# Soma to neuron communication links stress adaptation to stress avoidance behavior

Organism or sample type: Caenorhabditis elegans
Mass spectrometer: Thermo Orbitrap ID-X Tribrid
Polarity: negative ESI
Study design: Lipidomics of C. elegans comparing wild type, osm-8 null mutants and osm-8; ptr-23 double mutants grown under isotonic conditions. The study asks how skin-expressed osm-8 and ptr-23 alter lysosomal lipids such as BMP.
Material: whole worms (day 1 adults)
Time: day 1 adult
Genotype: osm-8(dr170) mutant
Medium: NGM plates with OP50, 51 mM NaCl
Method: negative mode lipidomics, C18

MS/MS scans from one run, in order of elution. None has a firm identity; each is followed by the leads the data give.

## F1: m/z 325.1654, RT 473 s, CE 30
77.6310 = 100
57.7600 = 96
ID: Best ion formula, uncertain: C17H25O6-. This ion alone may not settle the call. The spectrum may be mixed.

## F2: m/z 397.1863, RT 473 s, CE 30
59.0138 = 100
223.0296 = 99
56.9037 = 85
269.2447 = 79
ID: Best ion formula, uncertain: C20H29O8-. This ion alone may not settle the call. Much of the strong signal is not assigned to this ion. The spectrum may be mixed.

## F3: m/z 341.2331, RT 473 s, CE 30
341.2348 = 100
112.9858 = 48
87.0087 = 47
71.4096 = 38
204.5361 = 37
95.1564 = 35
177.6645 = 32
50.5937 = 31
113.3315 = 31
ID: The ion is C19H33O5-. A better scan would help confirm this. Much of the strong signal is not assigned to this ion. The spectrum may be mixed.

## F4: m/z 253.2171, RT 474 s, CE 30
253.2172 = 100 precursor
209.1537 = 63 C13H21O2- (loss of C3H8)
148.8001 = 11
130.4963 = 11
70.6730 = 10
ID: Likely formula C16H30O2 ([M-H]-, ion C16H29O2-). A better scan would help confirm this. The spectrum may be mixed.

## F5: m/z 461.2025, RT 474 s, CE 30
59.0137 = 100 C2H3O2-
113.0614 = 29 C6H9O2-
59.0106 = 21
110.9784 = 17
57.0343 = 16 C3H5O-
128.1294 = 15
ID: The ion is C21H33O11-. A better scan would help confirm this. The spectrum may be mixed.

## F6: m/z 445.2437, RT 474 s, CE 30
59.0138 = 100 C2H3O2-
445.2458 = 40 precursor
147.3648 = 33
86.2574 = 33
233.5070 = 32
ID: Best ion formula, uncertain: C22H37O9-. A better scan would help confirm this. The spectrum may be mixed.

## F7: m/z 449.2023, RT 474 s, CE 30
59.0139 = 100 C2H3O2-
99.0455 = 67 C5H7O2-
87.0089 = 57 C3H3O3-
130.0225 = 44
ID: Best ion formula, uncertain: C20H33O11-. The spectrum may be mixed.

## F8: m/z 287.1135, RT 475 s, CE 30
59.0138 = 100 C2H3O2-
227.9740 = 17
203.9737 = 13
287.1139 = 9 precursor
197.0827 = 6 C10H13O4- (loss of C3H6O3)
137.0991 = 6
120.9276 = 5
ID: Best ion formula, uncertain: C13H19O7-. The spectrum may be mixed.

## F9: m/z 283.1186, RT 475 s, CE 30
83.0501 = 100 C5H7O-
201.0269 = 83
99.0452 = 69 C5H7O2- (loss of C9H12O4)
239.2025 = 61
97.0658 = 56 C6H9O- (loss of C8H10O5)
ID: Best ion formula, uncertain: C14H19O6-. The spectrum may be mixed.

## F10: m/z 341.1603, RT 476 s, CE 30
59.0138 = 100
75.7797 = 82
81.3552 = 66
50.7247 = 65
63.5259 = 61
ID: The ion is C17H25O7-. A better scan would help confirm this. The spectrum may be mixed.

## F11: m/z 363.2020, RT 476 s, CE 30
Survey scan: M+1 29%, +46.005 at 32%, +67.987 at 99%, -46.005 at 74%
59.0140 = 100 C2H3O2-
113.0602 = 33 C6H9O2-
319.2635 = 33
148.0682 = 32
228.1986 = 30
65.0982 = 26
ID: Best ion formula, uncertain: C17H31O8-.

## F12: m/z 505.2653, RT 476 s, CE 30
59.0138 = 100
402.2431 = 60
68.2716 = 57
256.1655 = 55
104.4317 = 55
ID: Best ion formula, uncertain: C24H41O11-. This ion alone may not settle the call. The spectrum may be mixed.

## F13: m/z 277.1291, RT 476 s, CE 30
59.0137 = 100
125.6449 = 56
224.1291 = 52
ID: The ion is C12H21O7-. A better scan would help confirm this. The spectrum may be mixed.

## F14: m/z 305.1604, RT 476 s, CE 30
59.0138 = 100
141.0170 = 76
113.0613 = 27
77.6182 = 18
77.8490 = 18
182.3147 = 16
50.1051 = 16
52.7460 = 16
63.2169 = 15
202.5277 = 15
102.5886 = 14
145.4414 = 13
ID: Best ion formula, uncertain: C14H25O7-. A better scan would help confirm this. Much of the strong signal is not assigned to this ion. The spectrum may be mixed.

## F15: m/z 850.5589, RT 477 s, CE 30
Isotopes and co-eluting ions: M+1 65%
303.2331 = 100 C20H31O2-
265.2182 = 68 C17H29O2-
279.2345 = 49
776.5311 = 29
289.2181 = 22 C19H29O2-
538.7505 = 14
168.0440 = 14 C4H11NO4P-
ID: Likely formula C45H78NO8P ([M+CH3COO]-, ion C47H81NO10P-).

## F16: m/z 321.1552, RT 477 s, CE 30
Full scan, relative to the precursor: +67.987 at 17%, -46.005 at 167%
59.0139 = 100 C2H3O2-
182.8841 = 32
116.5469 = 29
304.6264 = 29
ID: Best ion formula, uncertain: C14H25O8-. A better scan would help confirm this.

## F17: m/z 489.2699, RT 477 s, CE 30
87.0090 = 100 C3H3O3-
59.0139 = 76 C2H3O2-
314.0008 = 41
212.1253 = 36
204.9890 = 34
ID: Best ion formula, uncertain: C24H41O10-. This ion alone may not settle the call. The spectrum may be mixed.

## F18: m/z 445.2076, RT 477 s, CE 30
59.0137 = 100 C2H3O2-
87.0087 = 33 C3H3O3-
113.0611 = 20 C6H9O2-
340.6563 = 17
126.0616 = 17
95.1079 = 17
101.1120 = 17
ID: Best ion formula, uncertain: C21H33O10-. The spectrum may be mixed.

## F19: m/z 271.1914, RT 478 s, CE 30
271.1927 = 100 precursor
59.0137 = 63 C2H3O2-
87.0086 = 53 C3H3O3- (loss of C12H24O)
227.1317 = 45
97.0655 = 43 C6H9O- (loss of C9H18O3)
111.0450 = 39 C6H7O2- (loss of C9H20O2)
153.9453 = 34
181.0069 = 29
155.1056 = 29
57.0346 = 29 C3H5O-
219.9527 = 29
ID: Best ion formula, uncertain: C15H27O4-. The spectrum may be mixed.

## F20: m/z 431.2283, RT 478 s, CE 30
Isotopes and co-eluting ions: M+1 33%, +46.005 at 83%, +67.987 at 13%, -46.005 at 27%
59.0138 = 100 C2H3O2-
87.0086 = 32 C3H3O3-
98.8862 = 16
397.1947 = 16
57.0348 = 15 C3H5O-
77.0580 = 15
421.0555 = 15
ID: Best ion formula, uncertain: C21H35O9-.

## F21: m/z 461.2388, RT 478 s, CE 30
59.0138 = 100 C2H3O2-
87.0089 = 24 C3H3O3-
99.0455 = 24 C5H7O2-
113.0608 = 23 C6H9O2-
322.6732 = 17
132.9199 = 17
175.1999 = 17
379.7482 = 17
162.1281 = 16
187.9070 = 15
175.1225 = 15
65.0528 = 15
ID: Best ion formula, uncertain: C22H37O10-. The spectrum may be mixed.

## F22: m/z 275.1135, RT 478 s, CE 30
59.0138 = 100 C2H3O2-
143.0716 = 41 C7H11O3- (loss of C5H8O4)
275.1168 = 33 precursor
99.0454 = 33 C5H7O2- (loss of C7H12O5)
71.0137 = 31 C3H3O2-
243.1513 = 28
ID: Best ion formula, uncertain: C12H19O7-. A better scan would help confirm this. The spectrum may be mixed.

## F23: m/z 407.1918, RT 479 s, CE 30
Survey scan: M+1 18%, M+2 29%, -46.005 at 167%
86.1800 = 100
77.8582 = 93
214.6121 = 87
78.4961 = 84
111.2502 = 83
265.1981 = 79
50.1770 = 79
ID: Best ion formula, uncertain: C18H31O10-. A better scan would help confirm this. Much of the strong signal is not assigned to this ion.

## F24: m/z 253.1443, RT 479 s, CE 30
209.1538 = 100 C13H21O2- (loss of CO2)
119.9303 = 14
92.9480 = 13
ID: Likely formula C14H22O4 ([M-H]-, ion C14H21O4-). The spectrum may be mixed.
Ranked candidates for C14H22O4 [M-H]-: 0.26 C=C1C(=O)OC(CCCCCCCC)C1C(=O)O | 0.03 4-methyl-2-octyl-5-oxo-2H-furan-3-carboxylic acid, CCCCCCCCC1OC(=O)C(C)=C1C(=O)O | 0.71 none of these

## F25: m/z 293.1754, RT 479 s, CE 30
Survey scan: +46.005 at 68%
193.1598 = 100 C13H21O- (loss of C4H4O3)
293.1767 = 55 precursor
249.1862 = 50 C16H25O2- (loss of CO2)
59.0137 = 34 C2H3O2-
96.0924 = 26
149.9129 = 26
ID: Likely formula C17H26O4 ([M-H]-, ion C17H25O4-).
